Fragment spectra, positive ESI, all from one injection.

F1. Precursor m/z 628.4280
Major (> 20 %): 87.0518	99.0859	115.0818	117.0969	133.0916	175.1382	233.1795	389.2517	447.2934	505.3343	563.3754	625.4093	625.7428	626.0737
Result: Reads as siloxane background ion. A better scan would help confirm this. It comes off at 9.0 min.

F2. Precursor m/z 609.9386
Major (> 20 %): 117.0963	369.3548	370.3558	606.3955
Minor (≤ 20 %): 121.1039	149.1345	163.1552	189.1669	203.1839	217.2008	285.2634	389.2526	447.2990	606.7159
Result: Low-mass fragments fit 163.1552 C6H19N4O+, 149.1345 C11H17+. It comes off at 8.4 min.

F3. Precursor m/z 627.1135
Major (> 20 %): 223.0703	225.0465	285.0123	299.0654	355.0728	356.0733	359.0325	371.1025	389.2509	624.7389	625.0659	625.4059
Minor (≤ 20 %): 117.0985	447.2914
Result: Reads as siloxane background ion. It comes off at 9.0 min.

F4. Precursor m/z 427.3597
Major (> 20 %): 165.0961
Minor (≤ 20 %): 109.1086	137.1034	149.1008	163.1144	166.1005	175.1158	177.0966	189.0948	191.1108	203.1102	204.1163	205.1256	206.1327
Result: Composition C29H47O2+; not identified further. A better scan would help confirm this. Some main peaks are unassigned, so the spectrum may be mixed. It comes off at 8.3 min.

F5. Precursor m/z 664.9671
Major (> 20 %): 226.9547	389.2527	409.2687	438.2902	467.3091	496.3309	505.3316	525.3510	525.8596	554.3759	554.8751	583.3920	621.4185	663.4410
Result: Reads as inorganic or metal-containing ion. A better scan would help confirm this. It comes off at 11.5 min.

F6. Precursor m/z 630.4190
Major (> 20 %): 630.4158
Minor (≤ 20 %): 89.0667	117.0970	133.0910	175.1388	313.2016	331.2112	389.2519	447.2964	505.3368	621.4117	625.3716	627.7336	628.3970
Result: Reads as siloxane background ion. A better scan would help confirm this. It comes off at 9.0 min.

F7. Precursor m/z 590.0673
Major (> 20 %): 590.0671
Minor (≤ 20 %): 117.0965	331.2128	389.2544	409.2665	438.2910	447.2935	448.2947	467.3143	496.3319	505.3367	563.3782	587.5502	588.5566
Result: Reads as inorganic or metal-containing ion. A better scan would help confirm this. It comes off at 10.1 min.

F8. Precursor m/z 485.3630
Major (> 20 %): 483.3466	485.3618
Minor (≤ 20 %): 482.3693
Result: Ion formula probably C29H50NaO4+. This ion alone may not settle the call. It comes off at 8.5 min.

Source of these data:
Species: Mus musculus
Acquired on: impact
Preparation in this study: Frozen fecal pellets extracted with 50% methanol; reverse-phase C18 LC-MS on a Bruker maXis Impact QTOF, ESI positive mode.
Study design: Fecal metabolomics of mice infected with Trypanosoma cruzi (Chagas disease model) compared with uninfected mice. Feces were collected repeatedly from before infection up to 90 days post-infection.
Sample: method: LC-MS C18 positive ESI, maXis Impact; time: day 0 post-infection; extract: 50% methanol; material: feces; latitude and longitude as deposited: 32.84 N, 117.26 W; treatment: Trypanosoma cruzi infection (CL+Luc); health: Chagas disease (infected); infection phase: pre
MassIVE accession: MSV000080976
